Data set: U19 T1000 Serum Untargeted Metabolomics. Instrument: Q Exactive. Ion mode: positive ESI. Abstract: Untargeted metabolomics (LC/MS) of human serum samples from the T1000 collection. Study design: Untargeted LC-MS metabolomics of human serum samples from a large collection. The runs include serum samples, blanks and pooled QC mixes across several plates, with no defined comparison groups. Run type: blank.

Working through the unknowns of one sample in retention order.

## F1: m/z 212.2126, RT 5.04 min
70.066: 16% (C4H8N+)
72.081: 35% (C4H10N+)
82.945: 15%
88.076: 13%
88.953: 22%
96.081: 45% (C6H10N+)
98.097: 28% (C6H12N+)
100.112: 44% (C6H14N+)
126.128: 42% (C8H16N+)
141.139: 65% (C8H17N2+)
167.155: 56% (C10H19N2+)
168.158: 12%
169.170: 14% (C10H21N2+)
212.213: 100% (C12H26N3+ (precursor))
Call: Likely formula C12H25N3 ([M+H]+, ion C12H26N3+). Estimated probability 0.86.

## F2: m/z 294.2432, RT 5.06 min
71.086: 91% (C5H11+)
81.070: 42% (C6H9+)
89.060: 53%
90.977: 100%
95.086: 36% (C7H11+)
99.081: 63% (C6H11O+)
107.086: 33% (C8H11+)
121.101: 36% (C9H13+)
135.117: 43% (C10H15+)
151.097: 35%
161.133: 36% (C12H17+)
179.143: 85% (C12H19O+)
196.170: 36% (C12H22NO+)
277.217: 59% (C18H29O2+)
Call: Composition C18H32NO2+; not identified further. Estimated probability 1.00.

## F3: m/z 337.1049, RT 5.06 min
57.070: 18% (C4H9+)
71.086: 30% (C5H11+)
80.948: 12%
85.101: 16% (C6H13+)
89.060: 100%
90.977: 5%
91.892: 4%
133.086: 44%
151.097: 5%
177.112: 10%
195.123: 34%
321.264: 42%
337.105: 80% (C18H18NaO5+ (precursor))
Call: Ion formula probably C18H18NaO5+. Another ion of the same compound would help confirm this. Estimated probability 0.77.

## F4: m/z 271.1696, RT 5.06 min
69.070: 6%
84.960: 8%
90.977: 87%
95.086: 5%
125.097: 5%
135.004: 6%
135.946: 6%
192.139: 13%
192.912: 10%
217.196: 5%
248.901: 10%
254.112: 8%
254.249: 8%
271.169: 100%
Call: Ion formula probably C18H23O2+. The call may need more than this one scan. Much of the strong signal is not assigned to this ion.

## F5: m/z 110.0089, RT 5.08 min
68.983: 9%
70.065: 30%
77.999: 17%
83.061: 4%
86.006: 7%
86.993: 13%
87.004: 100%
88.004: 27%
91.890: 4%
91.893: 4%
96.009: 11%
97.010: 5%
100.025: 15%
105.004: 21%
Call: Reads as magnesium adduct ion (MgC3H4NO2+). Estimated probability 0.94.

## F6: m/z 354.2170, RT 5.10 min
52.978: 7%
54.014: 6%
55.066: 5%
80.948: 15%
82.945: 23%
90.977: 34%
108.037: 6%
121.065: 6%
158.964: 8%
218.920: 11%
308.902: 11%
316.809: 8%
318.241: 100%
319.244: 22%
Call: Precursor loses HCl to 318.241. Fragments with one fitting formula: 121.065 C8H9O+.

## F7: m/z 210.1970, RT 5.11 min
70.066: 7% (C4H8N+)
72.081: 8% (C4H10N+)
80.948: 23%
96.081: 7% (C6H10N+)
98.097: 10% (C6H12N+)
100.112: 11% (C6H14N+)
125.108: 7% (C7H13N2+)
139.123: 100% (C8H15N2+)
140.127: 8%
141.139: 14% (C8H17N2+)
146.030: 12%
167.155: 47% (C10H19N2+)
168.077: 20%
192.103: 7%
Call: Ion formula probably C12H24N3+. Estimated probability 0.58.

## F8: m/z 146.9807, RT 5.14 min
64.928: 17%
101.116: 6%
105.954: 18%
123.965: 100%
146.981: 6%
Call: Likely inorganic or metal-containing ion. Estimated probability 0.80.
